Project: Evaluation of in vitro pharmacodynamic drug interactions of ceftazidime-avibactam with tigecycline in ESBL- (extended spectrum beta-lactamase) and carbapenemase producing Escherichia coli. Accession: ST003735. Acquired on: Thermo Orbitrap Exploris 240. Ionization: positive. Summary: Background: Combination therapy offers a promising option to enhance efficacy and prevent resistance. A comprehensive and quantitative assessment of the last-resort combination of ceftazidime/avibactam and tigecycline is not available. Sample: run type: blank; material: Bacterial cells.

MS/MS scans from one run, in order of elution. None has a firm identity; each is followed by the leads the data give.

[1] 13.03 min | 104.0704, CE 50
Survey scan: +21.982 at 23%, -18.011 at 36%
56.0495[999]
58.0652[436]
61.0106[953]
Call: Precursor loses CH2O2 to 58.0652. Assigned ions: 58.0652 C3H8N+, 56.0495 C3H6N+. Likely formula C4H9NO2 ([M+H]+, ion C4H10NO2+). (p = 0.85).
Ranked candidates for C4H9NO2 [M+H]+: (3-aminooxetan-3-yl)methanol, NC1(CO)COC1 11% | something else 89%

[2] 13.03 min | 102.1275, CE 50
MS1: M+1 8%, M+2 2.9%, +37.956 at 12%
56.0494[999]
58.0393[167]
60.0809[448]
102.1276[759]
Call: Precursor loses C3H6 to 60.0809. Likely formula C6H15N ([M+H]+, ion C6H16N+).

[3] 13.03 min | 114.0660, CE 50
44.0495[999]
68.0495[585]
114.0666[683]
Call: Likely formula C4H7N3O ([M+H]+, ion C4H8N3O+). (p = 0.88) The spectrum may be mixed.
Ranked candidates for C4H7N3O [M+H]+: Creatinine, CN1CC(=O)NC1=N 40% | something else 60%

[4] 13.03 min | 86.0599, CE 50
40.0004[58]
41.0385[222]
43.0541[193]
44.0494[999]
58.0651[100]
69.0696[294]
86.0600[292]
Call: Precursor loses C2H2O to 44.0494. Likely formula C4H7NO ([M+H]+, ion C4H8NO+). (p = 0.85) The spectrum may be mixed.

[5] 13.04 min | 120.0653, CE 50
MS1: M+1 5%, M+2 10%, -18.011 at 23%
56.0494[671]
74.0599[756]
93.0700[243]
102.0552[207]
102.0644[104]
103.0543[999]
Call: Precursor loses H2O to 102.0552, CH2O2 to 74.0599, CH2O2 + H2O to 56.0494. Ion formula C4H10NO3+; adduct and structure open. Likely class: Carboxylic acids and derivatives. (p = 1.00)

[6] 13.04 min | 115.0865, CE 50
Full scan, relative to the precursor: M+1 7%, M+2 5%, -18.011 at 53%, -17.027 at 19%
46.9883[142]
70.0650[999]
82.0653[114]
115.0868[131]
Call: Precursor loses CH3NO to 70.0650. Likely formula C5H10N2O ([M+H]+, ion C5H11N2O+). (p = 0.73).
Ranked candidates for C5H10N2O [M+H]+: prolinamide, NC(=O)C1CCCN1 25% | 3-aminopiperidin-2-one, NC1CCCNC1=O 3% | something else 72%

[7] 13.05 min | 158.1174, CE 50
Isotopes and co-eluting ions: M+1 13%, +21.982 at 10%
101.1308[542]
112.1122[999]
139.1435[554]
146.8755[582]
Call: Precursor loses CH2O2 to 112.1122. Ion formula C8H16NO2+; adduct and structure open. Some main peaks are unassigned, so the spectrum may be mixed.

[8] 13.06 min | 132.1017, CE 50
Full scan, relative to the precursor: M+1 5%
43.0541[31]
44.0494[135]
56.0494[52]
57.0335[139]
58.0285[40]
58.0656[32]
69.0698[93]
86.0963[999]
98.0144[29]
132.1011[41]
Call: Precursor loses CH2O2 to 86.0963. Assigned ions: 86.0963 C5H12N+, 69.0698 C5H9+, 57.0335 C3H5O+, 44.0494 C2H6N+. Likely Leucine, CC(C)CC(N)C(=O)O or a close isomer (C6H13NO2, [M+H]+). (p = 0.84).
Ranked candidates for C6H13NO2 [M+H]+: Leucine, CC(C)CC(N)C(=O)O 84% | something else 16%

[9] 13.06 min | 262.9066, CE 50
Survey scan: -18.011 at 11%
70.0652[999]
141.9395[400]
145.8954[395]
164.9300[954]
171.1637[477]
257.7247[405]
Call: Reads as inorganic or metal-containing ion. (p = 0.65)

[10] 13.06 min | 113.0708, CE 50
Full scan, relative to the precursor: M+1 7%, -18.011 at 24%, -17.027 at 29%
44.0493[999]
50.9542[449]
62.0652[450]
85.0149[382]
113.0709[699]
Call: Tentative composition C5H9N2O+.

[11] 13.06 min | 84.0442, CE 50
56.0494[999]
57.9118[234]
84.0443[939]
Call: Precursor loses CO to 56.0494. Likely formula C4H5NO ([M+H]+, ion C4H6NO+). This scan alone may not settle the call. (p = 0.81) The spectrum may be mixed.

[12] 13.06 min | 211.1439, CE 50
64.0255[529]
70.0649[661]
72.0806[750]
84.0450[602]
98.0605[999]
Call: Likely formula C11H18N2O2 ([M+H]+, ion C11H19N2O2+). (p = 0.78) The spectrum may be mixed.

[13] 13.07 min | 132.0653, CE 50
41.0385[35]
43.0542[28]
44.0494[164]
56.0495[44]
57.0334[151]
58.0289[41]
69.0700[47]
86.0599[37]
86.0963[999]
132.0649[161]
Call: Fragment formulas: 58.0289 C2H4NO+, 57.0334 C3H5O+, 56.0495 C3H6N+, 44.0494 C2H6N+. Ion formula C5H10NO3+; adduct and structure open. Some main peaks are unassigned, so the spectrum may be mixed. The spectrum may be mixed.

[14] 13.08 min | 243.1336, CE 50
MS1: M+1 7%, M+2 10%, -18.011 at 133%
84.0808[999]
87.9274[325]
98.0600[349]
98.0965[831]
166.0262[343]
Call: Peaks explained: 98.0965 C6H12N+, 98.0600 C5H8NO+, 84.0808 C5H10N+. Tentative composition C11H19N2O4+. (p = 0.85)

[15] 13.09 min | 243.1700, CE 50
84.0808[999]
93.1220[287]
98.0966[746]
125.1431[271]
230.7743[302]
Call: Fragment formulas: 98.0966 C6H12N+, 84.0808 C5H10N+. Tentative composition C12H23N2O3+. (p = 0.88) The spectrum may be mixed.

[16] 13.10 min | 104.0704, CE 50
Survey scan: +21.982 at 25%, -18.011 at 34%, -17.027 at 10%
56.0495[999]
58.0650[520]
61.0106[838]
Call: Precursor loses CH2O2 to 58.0650. Likely formula C4H9NO2 ([M+H]+, ion C4H10NO2+). (p = 0.85).
Ranked candidates for C4H9NO2 [M+H]+: (3-aminooxetan-3-yl)methanol, NC1(CO)COC1 11% | something else 89%

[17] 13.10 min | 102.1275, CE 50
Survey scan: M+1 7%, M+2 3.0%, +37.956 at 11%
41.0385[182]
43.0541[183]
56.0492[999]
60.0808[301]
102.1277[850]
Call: Precursor loses C3H6 to 60.0808, C3H9N to 43.0541. Likely formula C6H15N ([M+H]+, ion C6H16N+).

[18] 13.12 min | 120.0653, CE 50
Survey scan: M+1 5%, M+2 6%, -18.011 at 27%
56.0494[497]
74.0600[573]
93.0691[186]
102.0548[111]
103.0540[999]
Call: Precursor loses H2O to 102.0548, CH2O2 to 74.0600, CH2O2 + H2O to 56.0494. Ion formula C4H10NO3+; adduct and structure open.

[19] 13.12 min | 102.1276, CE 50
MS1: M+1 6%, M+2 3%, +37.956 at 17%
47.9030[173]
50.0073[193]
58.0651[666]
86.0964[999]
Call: Likely formula C6H15N ([M+H]+, ion C6H16N+). (p = 0.73).
Ranked candidates for C6H15N [M+H]+: 1,3-Dimethylbutylamine, CC(C)CC(C)N 30% | Triethylamine, CCN(CC)CC 15% | N,N-dimethylbutylamine, CCCCN(C)C 9% | something else 46%

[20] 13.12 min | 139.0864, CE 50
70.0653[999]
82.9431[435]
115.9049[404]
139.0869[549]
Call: Likely formula C7H10N2O ([M+H]+, ion C7H11N2O+). (p = 0.84) The spectrum may be mixed.

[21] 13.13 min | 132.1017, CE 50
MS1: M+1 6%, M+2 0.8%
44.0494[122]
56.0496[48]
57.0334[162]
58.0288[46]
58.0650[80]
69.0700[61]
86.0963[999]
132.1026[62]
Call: Precursor loses CH2O2 to 86.0963. Likely Leucine, CC(C)CC(N)C(=O)O or a close isomer (C6H13NO2, [M+H]+). (p = 0.83).
Ranked candidates for C6H13NO2 [M+H]+: Leucine, CC(C)CC(N)C(=O)O 83% | something else 17%

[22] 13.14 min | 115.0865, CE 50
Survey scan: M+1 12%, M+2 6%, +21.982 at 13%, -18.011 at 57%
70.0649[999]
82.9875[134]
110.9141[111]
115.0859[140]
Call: Precursor loses CH3NO to 70.0649. Likely formula C5H10N2O ([M+H]+, ion C5H11N2O+). (p = 0.74).
Ranked candidates for C5H10N2O [M+H]+: prolinamide, NC(=O)C1CCCN1 25% | 3-aminopiperidin-2-one, NC1CCCNC1=O 3% | something else 72%

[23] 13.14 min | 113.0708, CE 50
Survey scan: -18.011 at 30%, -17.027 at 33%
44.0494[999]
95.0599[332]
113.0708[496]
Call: Precursor loses H2O to 95.0599. Tentative composition C5H9N2O+. This scan alone may not settle the call. (p = 0.88)

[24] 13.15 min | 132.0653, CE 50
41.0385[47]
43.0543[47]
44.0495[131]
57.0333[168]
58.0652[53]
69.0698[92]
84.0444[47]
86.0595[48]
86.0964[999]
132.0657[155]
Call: Ion formula C5H10NO3+; adduct and structure open. Some main peaks are unassigned, so the spectrum may be mixed. The spectrum may be mixed.

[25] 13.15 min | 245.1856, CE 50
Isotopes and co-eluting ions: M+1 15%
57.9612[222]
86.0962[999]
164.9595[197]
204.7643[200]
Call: Tentative composition C12H25N2O3+. (p = 0.89).
Ranked candidates for C12H24N2O3 [M+H]+: Leucylleucine, CC(C)CC(N)C(=O)NC(CC(C)C)C(=O)O 26% | something else 74%

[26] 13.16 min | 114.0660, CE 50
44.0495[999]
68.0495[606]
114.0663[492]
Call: Likely formula C4H7N3O ([M+H]+, ion C4H8N3O+). (p = 0.88) The spectrum may be mixed.
Ranked candidates for C4H7N3O [M+H]+: Creatinine, CN1CC(=O)NC1=N 40% | something else 60%

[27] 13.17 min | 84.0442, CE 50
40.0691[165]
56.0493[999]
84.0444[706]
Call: Precursor loses CO to 56.0493. Ion formula C4H6NO+; adduct and structure open. This scan alone may not settle the call. (p = 0.98) The spectrum may be mixed.

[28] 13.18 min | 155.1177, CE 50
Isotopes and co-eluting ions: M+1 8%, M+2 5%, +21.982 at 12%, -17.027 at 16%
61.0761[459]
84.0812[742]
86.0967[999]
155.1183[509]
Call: Likely formula C8H14N2O ([M+H]+, ion C8H15N2O+). (p = 0.74)

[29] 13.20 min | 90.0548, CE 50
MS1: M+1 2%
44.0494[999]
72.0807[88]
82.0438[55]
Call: Precursor loses CH2O2 to 44.0494. Tentatively Alanine, CC(N)C(=O)O (C3H7NO2, [M+H]+). (p = 0.51).
Ranked candidates for C3H7NO2 [M+H]+: Alanine, CC(N)C(=O)O 51% | Sarcosine, CNCC(=O)O 13% | something else 36%

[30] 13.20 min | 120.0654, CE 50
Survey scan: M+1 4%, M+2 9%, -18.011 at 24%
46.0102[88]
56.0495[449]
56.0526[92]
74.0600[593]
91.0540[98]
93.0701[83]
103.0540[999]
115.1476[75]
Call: Precursor loses CH2O2 to 74.0600, CH2O2 + H2O to 56.0495. Ion formula C4H10NO3+; adduct and structure open. (p = 1.00)

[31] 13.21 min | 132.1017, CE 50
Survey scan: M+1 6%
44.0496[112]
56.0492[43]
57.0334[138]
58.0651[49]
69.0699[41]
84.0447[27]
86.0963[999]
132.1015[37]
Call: Precursor loses CH2O2 to 86.0963. Likely Leucine, CC(C)CC(N)C(=O)O or a close isomer (C6H13NO2, [M+H]+). (p = 0.83).
Ranked candidates for C6H13NO2 [M+H]+: Leucine, CC(C)CC(N)C(=O)O 83% | something else 17%

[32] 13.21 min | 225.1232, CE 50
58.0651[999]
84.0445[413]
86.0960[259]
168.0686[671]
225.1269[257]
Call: Ion formula C11H17N2O3+; adduct and structure open. This scan alone may not settle the call. (p = 0.97) The spectrum may be mixed.

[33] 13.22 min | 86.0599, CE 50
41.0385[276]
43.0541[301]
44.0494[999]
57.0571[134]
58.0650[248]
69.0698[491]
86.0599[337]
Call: Precursor loses C2H2O to 44.0494, HNCO to 43.0541. Likely formula C4H7NO ([M+H]+, ion C4H8NO+). (p = 0.89) The spectrum may be mixed.
Ranked candidates for C4H7NO [M+H]+: pyrrolidin-3-one, O=C1CCNC1 10% | 2-methylazetidin-3-one, CC1NCC1=O 3% | something else 87%

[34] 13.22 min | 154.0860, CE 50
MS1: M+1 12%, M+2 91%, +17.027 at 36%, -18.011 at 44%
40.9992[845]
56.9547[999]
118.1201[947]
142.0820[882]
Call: Tentative composition C8H12NO2+. Some main peaks are unassigned, so the spectrum may be mixed.
